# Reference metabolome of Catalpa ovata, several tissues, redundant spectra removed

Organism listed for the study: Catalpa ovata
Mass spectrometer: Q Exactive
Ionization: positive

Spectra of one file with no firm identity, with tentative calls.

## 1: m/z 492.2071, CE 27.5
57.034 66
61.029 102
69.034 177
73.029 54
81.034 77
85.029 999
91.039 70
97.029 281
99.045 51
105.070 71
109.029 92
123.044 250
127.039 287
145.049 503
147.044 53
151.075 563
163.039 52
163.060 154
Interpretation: [M+NH4]+ of C21H30O12; probably C=CCc1ccc(OC2OC(COC3OC(CO)C(O)C(O)C3O)C(O)C(O)C2O)c(O)c1 or a near isomer.
Fragment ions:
- 57.034 = C3H5O+
- 61.029 = C2H5O2+
- 69.034 = C4H5O+
- 73.029 = C3H5O2+
- 81.034 = C5H5O+
- 85.029 = C4H5O2+
- 91.039 = C3H7O3+
- 97.029 = C5H5O2+
- 99.045 = C5H7O2+
- 105.070 = C8H9+
- 109.029 = C6H5O2+
- 123.044 = C7H7O2+
- 127.039 = C6H7O3+
- 145.049 = C6H9O4+
- 147.044 = C9H7O2+
- 151.075 = C9H11O2+
- 163.039 = C9H7O3+
- 163.060 = C6H11O5+

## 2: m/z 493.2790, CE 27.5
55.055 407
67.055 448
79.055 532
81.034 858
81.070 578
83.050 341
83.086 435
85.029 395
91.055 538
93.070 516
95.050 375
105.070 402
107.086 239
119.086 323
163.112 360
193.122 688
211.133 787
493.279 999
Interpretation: Ion formula probably C27H41O8+.
Fragment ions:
- 55.055 = C4H7+
- 67.055 = C5H7+
- 79.055 = C6H7+
- 81.034 = C5H5O+
- 81.070 = C6H9+
- 83.050 = C5H7O+
- 83.086 = C6H11+
- 85.029 = C4H5O2+
- 91.055 = C7H7+
- 93.070 = C7H9+
- 95.050 = C6H7O+
- 105.070 = C8H9+
- 107.086 = C8H11+
- 119.086 = C9H11+
- 163.112 = C11H15O+
- 193.122 = C12H17O2+
- 211.133 = C12H19O3+
- 493.279 = C27H41O8+ (precursor)

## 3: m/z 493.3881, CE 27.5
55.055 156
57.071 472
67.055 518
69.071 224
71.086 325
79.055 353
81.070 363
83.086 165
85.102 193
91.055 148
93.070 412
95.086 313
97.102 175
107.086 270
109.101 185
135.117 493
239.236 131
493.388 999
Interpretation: Ion formula probably C30H53O5+.
Fragment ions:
- 55.055 = C4H7+
- 57.071 = C4H9+
- 67.055 = C5H7+
- 69.071 = C5H9+
- 71.086 = C5H11+
- 79.055 = C6H7+
- 81.070 = C6H9+
- 83.086 = C6H11+
- 85.102 = C6H13+
- 91.055 = C7H7+
- 93.070 = C7H9+
- 95.086 = C7H11+
- 97.102 = C7H13+
- 107.086 = C8H11+
- 109.101 = C8H13+
- 135.117 = C10H15+
- 239.236 = C16H31O+
- 493.388 = C30H53O5+ (precursor)

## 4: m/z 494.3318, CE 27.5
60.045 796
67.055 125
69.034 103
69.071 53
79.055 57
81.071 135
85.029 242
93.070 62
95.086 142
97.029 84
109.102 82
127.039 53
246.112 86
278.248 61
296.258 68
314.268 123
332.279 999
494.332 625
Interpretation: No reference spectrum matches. Formula: undetermined. Neutral losses: C6H10O5 to 332.279, C6H12O6 to 314.268. Small ions: 127.039 C6H7O3+, 109.102 C8H13+, 97.029 C5H5O2+, 95.086 C7H11+, 93.070 C7H9+, 85.029 C4H5O2+.

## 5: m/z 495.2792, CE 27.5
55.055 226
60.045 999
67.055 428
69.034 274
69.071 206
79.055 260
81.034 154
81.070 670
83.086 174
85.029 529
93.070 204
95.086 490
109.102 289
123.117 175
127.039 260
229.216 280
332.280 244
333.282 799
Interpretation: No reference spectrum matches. Formula: undetermined. Small ions: 127.039 C6H7O3+, 123.117 C9H15+, 109.102 C8H13+, 95.086 C7H11+, 93.070 C7H9+, 85.029 C4H5O2+, 83.086 C6H11+, 81.070 C6H9+, 81.034 C5H5O+.

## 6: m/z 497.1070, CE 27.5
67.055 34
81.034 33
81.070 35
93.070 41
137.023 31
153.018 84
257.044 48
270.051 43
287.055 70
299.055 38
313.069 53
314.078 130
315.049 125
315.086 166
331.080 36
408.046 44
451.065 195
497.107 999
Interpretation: C25H21O11+; most likely C25H20O11 as [M+H]+. No structure assigned.
Fragment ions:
- 67.055 = C5H7+
- 81.034 = C5H5O+
- 81.070 = C6H9+
- 93.070 = C7H9+
- 137.023 = C7H5O3+
- 153.018 = C7H5O4+
- 257.044 = C14H9O5+
- 287.055 = C15H11O6+
- 299.055 = C16H11O6+
- 314.078 = C17H14O6+•
- 315.049 = C16H11O7+
- 315.086 = C17H15O6+
- 451.065 = C23H15O10+
- 497.107 = C25H21O11+ (precursor)

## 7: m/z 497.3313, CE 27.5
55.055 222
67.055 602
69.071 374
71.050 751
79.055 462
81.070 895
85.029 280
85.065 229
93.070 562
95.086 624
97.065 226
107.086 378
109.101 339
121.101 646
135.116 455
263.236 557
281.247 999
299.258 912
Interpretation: C24H49O10+; most likely C24H48O10 as [M+H]+. No structure assigned. Class: Fatty Acyls.
Fragment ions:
- 55.055 = C4H7+
- 67.055 = C5H7+
- 69.071 = C5H9+
- 71.050 = C4H7O+
- 79.055 = C6H7+
- 81.070 = C6H9+
- 85.029 = C4H5O2+
- 85.065 = C5H9O+
- 93.070 = C7H9+
- 95.086 = C7H11+
- 97.065 = C6H9O+
- 107.086 = C8H11+
- 109.101 = C8H13+
- 121.101 = C9H13+
- 135.116 = C10H15+
- 263.236 = C18H31O+
- 299.258 = C18H35O3+

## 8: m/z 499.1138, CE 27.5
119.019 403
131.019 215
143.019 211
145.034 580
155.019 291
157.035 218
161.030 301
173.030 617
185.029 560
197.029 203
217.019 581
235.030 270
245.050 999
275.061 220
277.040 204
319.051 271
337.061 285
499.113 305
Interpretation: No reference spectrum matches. Ranked ion formulas (unconfirmed): C22H24N2NaO8S+, score 0.14. Neutral losses: C6H10O5 to 337.061, C6H12O6 to 319.051.

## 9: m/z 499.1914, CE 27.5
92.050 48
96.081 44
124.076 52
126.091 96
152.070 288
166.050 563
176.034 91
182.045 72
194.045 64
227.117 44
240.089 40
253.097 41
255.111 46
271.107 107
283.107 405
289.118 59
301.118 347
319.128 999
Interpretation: C22H31N2O11+; most likely C22H30N2O11 as [M+H]+. No structure assigned.
Fragment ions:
- 92.050 = C6H6N+
- 96.081 = C6H10N+
- 124.076 = C7H10NO+
- 126.091 = C7H12NO+
- 152.070 = C8H10NO2+
- 166.050 = C8H8NO3+
- 176.034 = C9H6NO3+
- 182.045 = C8H8NO4+
- 194.045 = C9H8NO4+
- 227.117 = C14H15N2O+
- 253.097 = C15H13N2O2+
- 271.107 = C15H15N2O3+
- 289.118 = C15H17N2O4+
- 301.118 = C16H17N2O4+
- 319.128 = C16H19N2O5+

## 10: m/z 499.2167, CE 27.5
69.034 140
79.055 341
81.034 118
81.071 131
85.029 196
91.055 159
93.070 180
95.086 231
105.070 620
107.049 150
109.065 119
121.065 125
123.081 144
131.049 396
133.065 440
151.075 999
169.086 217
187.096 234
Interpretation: Ion formula probably C24H35O11+.
Fragment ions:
- 69.034 = C4H5O+
- 79.055 = C6H7+
- 81.034 = C5H5O+
- 81.071 = C6H9+
- 85.029 = C4H5O2+
- 91.055 = C7H7+
- 93.070 = C7H9+
- 95.086 = C7H11+
- 105.070 = C8H9+
- 107.049 = C7H7O+
- 109.065 = C7H9O+
- 121.065 = C8H9O+
- 123.081 = C8H11O+
- 131.049 = C9H7O+
- 133.065 = C9H9O+
- 151.075 = C9H11O2+
- 169.086 = C9H13O3+
- 187.096 = C9H15O4+

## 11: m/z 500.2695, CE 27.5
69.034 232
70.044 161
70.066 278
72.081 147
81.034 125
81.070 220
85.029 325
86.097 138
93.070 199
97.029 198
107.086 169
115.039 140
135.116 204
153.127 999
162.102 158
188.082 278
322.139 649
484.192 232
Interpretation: Ion formula probably C21H42NO12+.
Fragment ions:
- 69.034 = C4H5O+
- 81.034 = C5H5O+
- 81.070 = C6H9+
- 85.029 = C4H5O2+
- 93.070 = C7H9+
- 97.029 = C5H5O2+
- 107.086 = C8H11+
- 115.039 = C5H7O3+
- 135.116 = C10H15+
- 153.127 = C10H17O+

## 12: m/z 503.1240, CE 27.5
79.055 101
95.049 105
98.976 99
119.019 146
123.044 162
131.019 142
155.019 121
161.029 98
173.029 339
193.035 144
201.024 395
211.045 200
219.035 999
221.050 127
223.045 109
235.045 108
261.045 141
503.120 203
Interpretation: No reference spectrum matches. Formula: undetermined. Small ions: 123.044 C7H7O2+, 95.049 C6H7O+.

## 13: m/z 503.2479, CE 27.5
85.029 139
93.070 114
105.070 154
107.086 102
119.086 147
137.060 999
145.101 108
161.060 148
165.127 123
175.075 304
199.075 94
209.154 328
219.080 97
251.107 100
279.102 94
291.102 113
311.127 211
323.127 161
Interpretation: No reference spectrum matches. Formula: undetermined. Small ions: 165.127 C11H17O+, 145.101 C11H13+, 119.086 C9H11+, 107.086 C8H11+, 105.070 C8H9+, 93.070 C7H9+, 85.029 C4H5O2+.

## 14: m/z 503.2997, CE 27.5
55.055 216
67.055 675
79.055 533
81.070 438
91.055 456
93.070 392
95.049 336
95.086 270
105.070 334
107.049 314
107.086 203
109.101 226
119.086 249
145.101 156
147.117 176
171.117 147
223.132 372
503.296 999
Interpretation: C27H44NaO7+; most likely C27H44O7 as [M+Na]+. No structure assigned.
Fragment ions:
- 55.055 = C4H7+
- 67.055 = C5H7+
- 79.055 = C6H7+
- 81.070 = C6H9+
- 91.055 = C7H7+
- 93.070 = C7H9+
- 95.049 = C6H7O+
- 95.086 = C7H11+
- 105.070 = C8H9+
- 107.049 = C7H7O+
- 107.086 = C8H11+
- 109.101 = C8H13+
- 119.086 = C9H11+
- 145.101 = C11H13+
- 147.117 = C11H15+
- 171.117 = C13H15+
- 223.132 = C13H19O3+
- 503.296 = C27H44NaO7+ (precursor)

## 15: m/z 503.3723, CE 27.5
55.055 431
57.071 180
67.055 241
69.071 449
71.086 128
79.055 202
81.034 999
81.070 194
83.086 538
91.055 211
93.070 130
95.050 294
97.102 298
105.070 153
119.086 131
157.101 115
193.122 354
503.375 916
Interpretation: Ion formula probably C31H51O5+.
Fragment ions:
- 55.055 = C4H7+
- 57.071 = C4H9+
- 67.055 = C5H7+
- 69.071 = C5H9+
- 71.086 = C5H11+
- 79.055 = C6H7+
- 81.034 = C5H5O+
- 81.070 = C6H9+
- 83.086 = C6H11+
- 91.055 = C7H7+
- 93.070 = C7H9+
- 95.050 = C6H7O+
- 97.102 = C7H13+
- 105.070 = C8H9+
- 119.086 = C9H11+
- 157.101 = C12H13+
- 193.122 = C12H17O2+
- 503.375 = C31H51O5+ (precursor)

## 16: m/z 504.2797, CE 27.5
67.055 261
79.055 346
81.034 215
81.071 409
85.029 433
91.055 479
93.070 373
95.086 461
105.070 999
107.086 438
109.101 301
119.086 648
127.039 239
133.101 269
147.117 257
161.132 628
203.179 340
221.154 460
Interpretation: Ion formula probably C24H42NO10+.
Ranked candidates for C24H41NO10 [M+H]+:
- 0.10 CC12CC3CC(C)(C1)CC(NC1OC(CO)C(OC4OC(CO)C(O)C(O)C4O)C(O)C1O)(C3)C2
- 0.90 not listed
Fragment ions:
- 67.055 = C5H7+
- 79.055 = C6H7+
- 81.034 = C5H5O+
- 81.071 = C6H9+
- 85.029 = C4H5O2+
- 91.055 = C7H7+
- 93.070 = C7H9+
- 95.086 = C7H11+
- 105.070 = C8H9+
- 107.086 = C8H11+
- 109.101 = C8H13+
- 119.086 = C9H11+
- 127.039 = C6H7O3+
- 133.101 = C10H13+
- 147.117 = C11H15+
- 161.132 = C12H17+
- 203.179 = C15H23+
- 221.154 = C14H21O2+

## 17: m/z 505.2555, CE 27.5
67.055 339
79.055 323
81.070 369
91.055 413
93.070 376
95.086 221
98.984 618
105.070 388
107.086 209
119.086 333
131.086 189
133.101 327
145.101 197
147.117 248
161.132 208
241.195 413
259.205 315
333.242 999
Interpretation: Likely the lipid LPG 18:4 (C24H41O9P, [M+H]+).
Fragment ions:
- 67.055 = C5H7+
- 79.055 = C6H7+
- 81.070 = C6H9+
- 91.055 = C7H7+
- 93.070 = C7H9+
- 95.086 = C7H11+
- 98.984 = H4O4P+
- 105.070 = C8H9+
- 107.086 = C8H11+
- 119.086 = C9H11+
- 131.086 = C10H11+
- 133.101 = C10H13+
- 145.101 = C11H13+
- 147.117 = C11H15+
- 161.132 = C12H17+
- 241.195 = C18H25+
- 259.205 = C18H27O+
- 333.242 = C21H33O3+

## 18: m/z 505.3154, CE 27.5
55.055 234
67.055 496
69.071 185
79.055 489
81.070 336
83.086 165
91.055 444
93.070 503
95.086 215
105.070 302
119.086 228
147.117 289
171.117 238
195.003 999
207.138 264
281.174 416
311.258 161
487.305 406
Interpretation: Composition C29H45O7+; not identified further.
Fragment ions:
- 55.055 = C4H7+
- 67.055 = C5H7+
- 69.071 = C5H9+
- 79.055 = C6H7+
- 81.070 = C6H9+
- 83.086 = C6H11+
- 91.055 = C7H7+
- 93.070 = C7H9+
- 95.086 = C7H11+
- 105.070 = C8H9+
- 119.086 = C9H11+
- 147.117 = C11H15+
- 171.117 = C13H15+
- 207.138 = C13H19O2+
- 281.174 = C16H25O4+
- 311.258 = C19H35O3+
- 487.305 = C29H43O6+

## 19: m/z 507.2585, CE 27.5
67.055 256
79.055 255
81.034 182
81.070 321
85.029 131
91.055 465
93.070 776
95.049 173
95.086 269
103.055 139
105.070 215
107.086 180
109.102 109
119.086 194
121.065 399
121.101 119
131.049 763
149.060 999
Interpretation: Ion formula probably C27H39O9+.
Fragment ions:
- 67.055 = C5H7+
- 79.055 = C6H7+
- 81.034 = C5H5O+
- 81.070 = C6H9+
- 85.029 = C4H5O2+
- 91.055 = C7H7+
- 93.070 = C7H9+
- 95.049 = C6H7O+
- 95.086 = C7H11+
- 103.055 = C8H7+
- 105.070 = C8H9+
- 107.086 = C8H11+
- 109.102 = C8H13+
- 119.086 = C9H11+
- 121.065 = C8H9O+
- 121.101 = C9H13+
- 131.049 = C9H7O+
- 149.060 = C9H9O2+

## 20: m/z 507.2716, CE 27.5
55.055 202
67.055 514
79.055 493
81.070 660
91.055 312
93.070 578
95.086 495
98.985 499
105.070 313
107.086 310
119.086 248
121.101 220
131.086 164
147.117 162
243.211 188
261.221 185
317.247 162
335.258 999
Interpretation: Likely the lipid LPG 18:3 (C24H43O9P, [M+H]+).
Fragment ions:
- 55.055 = C4H7+
- 67.055 = C5H7+
- 79.055 = C6H7+
- 81.070 = C6H9+
- 91.055 = C7H7+
- 93.070 = C7H9+
- 95.086 = C7H11+
- 98.985 = H4O4P+
- 105.070 = C8H9+
- 107.086 = C8H11+
- 119.086 = C9H11+
- 121.101 = C9H13+
- 131.086 = C10H11+
- 147.117 = C11H15+
- 243.211 = C18H27+
- 261.221 = C18H29O+
- 317.247 = C21H33O2+
- 335.258 = C21H35O3+

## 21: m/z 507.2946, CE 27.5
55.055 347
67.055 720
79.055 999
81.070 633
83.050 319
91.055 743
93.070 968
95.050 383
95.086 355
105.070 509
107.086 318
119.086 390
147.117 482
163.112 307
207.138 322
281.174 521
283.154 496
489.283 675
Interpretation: Ion formula probably C28H43O8+.
Fragment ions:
- 55.055 = C4H7+
- 67.055 = C5H7+
- 79.055 = C6H7+
- 81.070 = C6H9+
- 83.050 = C5H7O+
- 91.055 = C7H7+
- 93.070 = C7H9+
- 95.050 = C6H7O+
- 95.086 = C7H11+
- 105.070 = C8H9+
- 107.086 = C8H11+
- 119.086 = C9H11+
- 147.117 = C11H15+
- 163.112 = C11H15O+
- 207.138 = C13H19O2+
- 281.174 = C16H25O4+
- 283.154 = C15H23O5+
- 489.283 = C28H41O7+

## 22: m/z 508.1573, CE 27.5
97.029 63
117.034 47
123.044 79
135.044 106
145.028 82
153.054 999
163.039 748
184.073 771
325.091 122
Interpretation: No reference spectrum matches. Ranked ion formulas (unconfirmed): C20H31NO12P+, score 0.36; C25H27NNaO9+, score 0.15. Small ions: 153.054 C8H9O3+, 123.044 C7H7O2+, 97.029 C5H5O2+.

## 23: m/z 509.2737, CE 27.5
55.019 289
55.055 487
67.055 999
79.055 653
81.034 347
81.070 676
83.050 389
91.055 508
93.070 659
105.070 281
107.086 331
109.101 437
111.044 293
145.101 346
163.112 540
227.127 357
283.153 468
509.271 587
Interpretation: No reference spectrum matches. Formula: undetermined. Small ions: 163.112 C11H15O+, 145.101 C11H13+, 111.044 C6H7O2+, 109.101 C8H13+, 107.086 C8H11+, 105.070 C8H9+, 93.070 C7H9+, 91.055 C7H7+, 83.050 C5H7O+, 81.070 C6H9+, 81.034 C5H5O+, 79.055 C6H7+. Commonly read as 91.055 (benzyl or tropylium), though other structures fit.

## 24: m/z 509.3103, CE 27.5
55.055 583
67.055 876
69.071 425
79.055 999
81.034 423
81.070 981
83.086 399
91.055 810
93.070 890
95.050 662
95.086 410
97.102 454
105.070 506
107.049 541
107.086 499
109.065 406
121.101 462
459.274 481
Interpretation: Ion formula probably C28H45O8+.
Fragment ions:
- 55.055 = C4H7+
- 67.055 = C5H7+
- 69.071 = C5H9+
- 79.055 = C6H7+
- 81.034 = C5H5O+
- 81.070 = C6H9+
- 83.086 = C6H11+
- 91.055 = C7H7+
- 93.070 = C7H9+
- 95.050 = C6H7O+
- 95.086 = C7H11+
- 97.102 = C7H13+
- 105.070 = C8H9+
- 107.049 = C7H7O+
- 107.086 = C8H11+
- 109.065 = C7H9O+
- 121.101 = C9H13+
- 459.274 = C27H39O6+

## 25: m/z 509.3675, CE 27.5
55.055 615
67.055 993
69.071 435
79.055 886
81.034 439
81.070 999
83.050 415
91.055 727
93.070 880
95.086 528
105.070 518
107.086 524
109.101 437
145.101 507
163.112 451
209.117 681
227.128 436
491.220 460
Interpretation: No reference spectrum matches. Formula: undetermined. Small ions: 163.112 C11H15O+, 145.101 C11H13+, 109.101 C8H13+, 107.086 C8H11+, 105.070 C8H9+, 95.086 C7H11+, 93.070 C7H9+, 91.055 C7H7+, 83.050 C5H7O+, 81.070 C6H9+, 81.034 C5H5O+. Commonly read as 91.055 (benzyl or tropylium), though other structures fit.
